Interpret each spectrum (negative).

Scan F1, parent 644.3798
Ion at 327.2042, int. 11 <C15H27N4O4->
Ion at 608.4033, int. 75 <C31H54N5O7- (loss of HCl)>
Ion at 644.3797, int. 100 <C31H55ClN5O7- precursor>
Annotation: C31H55ClN5O7-; most likely C31H55N5O7 as [M+Cl]-. No structure assigned. Another ion of the same compound would help confirm this.

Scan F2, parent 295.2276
Ion at 157.0872, int. 45 <C8H13O3->
Ion at 277.2174, int. 43 <C18H29O2- (loss of H2O)>
Ion at 295.2279, int. 100 <C18H31O3- precursor>
Annotation: Tentatively the lipid FA 18:2;O (C18H32O3, [M-H]-).

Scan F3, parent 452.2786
Ion at 255.2332, int. 100 <C16H31O2->
Ion at 327.2040, int. 5
Ion at 452.2779, int. 65 <C21H43NO7P- precursor>
Annotation: Probably LPE 16:0, C21H44NO7P, as [M-H]-. This scan alone may not settle the call.

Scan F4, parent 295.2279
Ion at 157.0868, int. 32 <C8H13O3->
Ion at 277.2174, int. 35 <C18H29O2- (loss of H2O)>
Ion at 295.2280, int. 100 <C18H31O3- precursor>
Annotation: Tentatively the lipid FA 18:2;O (C18H32O3, [M-H]-).

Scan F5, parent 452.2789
Ion at 255.2334, int. 100 <C16H31O2->
Ion at 327.2041, int. 6
Ion at 452.2789, int. 70 <C21H43NO7P- precursor>
Annotation: Probably LPE 16:0, C21H44NO7P, as [M-H]-. This scan alone may not settle the call.

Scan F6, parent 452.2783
Ion at 78.9589, int. 12 <O3P->
Ion at 255.2331, int. 100 <C16H31O2->
Ion at 452.2775, int. 17 <C21H43NO7P- precursor>
Annotation: Tentatively the lipid LPE 16:0 (C21H44NO7P, [M-H]-).

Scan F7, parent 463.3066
Ion at 343.2853, int. 27 <C20H39O4->
Ion at 344.2886, int. 6
Ion at 463.3067, int. 100 <C27H43O6- precursor>
Annotation: C27H43O6-; most likely C27H44O6 as [M-H]-. No structure assigned. This scan alone may not settle the call.

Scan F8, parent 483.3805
Ion at 327.2041, int. 17
Ion at 423.3596, int. 100 <C25H47N2O3- (loss of C2H4O2)>
Ion at 483.3848, int. 45 <C27H51N2O5- precursor>
Annotation: Ion formula C27H51N2O5-; adduct and structure open.

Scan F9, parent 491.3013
Ion at 112.9855, int. 15
Ion at 174.9560, int. 7
Ion at 287.2228, int. 11 <C16H31O4->
Ion at 295.2277, int. 100 <C18H31O3->
Ion at 296.2311, int. 19
Ion at 311.2229, int. 5 <C18H31O4->
Ion at 323.2227, int. 18 <C19H31O4->
Ion at 324.2262, int. 4
Ion at 337.2051, int. 3
Ion at 343.2854, int. 7 <C20H39O4->
Ion at 351.2178, int. 9 <C20H31O5->
Ion at 363.2174, int. 7 <C21H31O5->
Ion at 457.2961, int. 7
Ion at 463.3066, int. 20 <C27H43O6- (loss of CO)>
Ion at 464.3098, int. 5
Ion at 473.2907, int. 4 <C28H41O6- (loss of H2O)>
Ion at 475.2027, int. 10
Ion at 476.2782, int. 6
Ion at 477.2844, int. 4
Ion at 483.3803, int. 26
Ion at 484.3837, int. 7
Ion at 491.3015, int. 9 <C28H43O7- precursor>
Annotation: Ion formula probably C28H43O7-.

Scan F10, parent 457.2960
Ion at 424.2626, int. 7 <C27H36O4-•>
Ion at 439.2861, int. 13 <C28H39O4- (loss of H2O)>
Ion at 457.2975, int. 100 <C28H41O5- precursor>
Annotation: C28H41O5-; most likely C28H42O5 as [M-H]-. No structure assigned.

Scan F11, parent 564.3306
Ion at 504.3093, int. 6 <C25H47NO7P- (loss of C2H4O2)>
Ion at 505.3139, int. 2
Ion at 564.3307, int. 100 <C27H51NO9P- precursor>
Annotation: C27H51NO9P-; most likely C26H50NO7P as [M+HCOO]-. No structure assigned.

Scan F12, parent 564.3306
Ion at 78.9589, int. 27 <O3P->
Ion at 279.2329, int. 66 <C18H31O2->
Ion at 504.3100, int. 100 <C25H47NO7P- (loss of C2H4O2)>
Annotation: C27H51NO9P-; most likely C26H50NO7P as [M+HCOO]-. No structure assigned.

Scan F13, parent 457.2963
Ion at 424.2624, int. 7 <C27H36O4-•>
Ion at 439.2862, int. 12 <C28H39O4- (loss of H2O)>
Ion at 457.2975, int. 100 <C28H41O5- precursor>
Annotation: C28H41O5-; most likely C28H42O5 as [M-H]-. No structure assigned.

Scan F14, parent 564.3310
Ion at 279.2332, int. 63 <C18H31O2->
Ion at 504.3103, int. 100 <C25H47NO7P- (loss of C2H4O2)>
Ion at 564.3326, int. 33 <C27H51NO9P- precursor>
Annotation: C27H51NO9P-; most likely C26H50NO7P as [M+HCOO]-. No structure assigned.

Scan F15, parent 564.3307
Ion at 279.2330, int. 62 <C18H31O2->
Ion at 504.3099, int. 100 <C25H47NO7P- (loss of C2H4O2)>
Ion at 564.3323, int. 38 <C27H51NO9P- precursor>
Annotation: C27H51NO9P-; most likely C26H50NO7P as [M+HCOO]-. No structure assigned.

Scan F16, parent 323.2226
Ion at 261.2225, int. 20 <C18H29O- (loss of CH2O3)>
Ion at 279.2330, int. 16 <C18H31O2- (loss of CO2)>
Ion at 323.2231, int. 100 <C19H31O4- precursor>
Annotation: C19H31O4-; most likely C19H32O4 as [M-H]-. No structure assigned.

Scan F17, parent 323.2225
Ion at 261.2226, int. 23 <C18H29O- (loss of CH2O3)>
Ion at 279.2333, int. 17 <C18H31O2- (loss of CO2)>
Ion at 323.2231, int. 100 <C19H31O4- precursor>
Annotation: C19H31O4-; most likely C19H32O4 as [M-H]-. No structure assigned.

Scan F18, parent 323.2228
Ion at 261.2224, int. 19 <C18H29O- (loss of CH2O3)>
Ion at 279.2331, int. 18 <C18H31O2- (loss of CO2)>
Ion at 323.2232, int. 100 <C19H31O4- precursor>
Annotation: C19H31O4-; most likely C19H32O4 as [M-H]-. No structure assigned.

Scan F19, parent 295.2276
Ion at 157.0871, int. 31 <C8H13O3->
Ion at 277.2174, int. 33 <C18H29O2- (loss of H2O)>
Ion at 295.2280, int. 100 <C18H31O3- precursor>
Annotation: Tentatively the lipid FA 18:2;O (C18H32O3, [M-H]-).

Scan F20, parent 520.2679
Ion at 78.9589, int. 28 <O3P->
Ion at 152.9960, int. 100 <C3H6O5P->
Ion at 255.2333, int. 16 <C16H31O2->
Ion at 433.2365, int. 68 <C21H38O7P- (loss of C3H5NO2)>
Ion at 452.2786, int. 18
Ion at 520.2681, int. 99 <C24H43NO9P- precursor>
Annotation: Tentatively the lipid LPS 18:2 (C24H44NO9P, [M-H]-).

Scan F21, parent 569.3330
Ion at 125.0972, int. 76 <C8H13O->
Ion at 171.1029, int. 70 <C9H15O3->
Ion at 187.0977, int. 25 <C9H15O4->
Ion at 415.2341, int. 65 <C21H35O8->
Ion at 569.3334, int. 100 <C30H49O10- precursor>
Annotation: Ion formula probably C30H49O10-.

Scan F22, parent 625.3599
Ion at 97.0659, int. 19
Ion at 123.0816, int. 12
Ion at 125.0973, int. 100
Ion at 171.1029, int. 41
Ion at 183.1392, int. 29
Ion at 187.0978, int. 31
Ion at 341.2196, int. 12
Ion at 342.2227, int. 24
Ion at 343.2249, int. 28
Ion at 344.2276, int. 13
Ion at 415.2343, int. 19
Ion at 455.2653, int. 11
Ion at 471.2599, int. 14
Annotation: Small ions: 171.1029 C9H15O3-, 125.0973 C8H13O-, 123.0816 C8H11O-, 97.0659 C6H9O-.
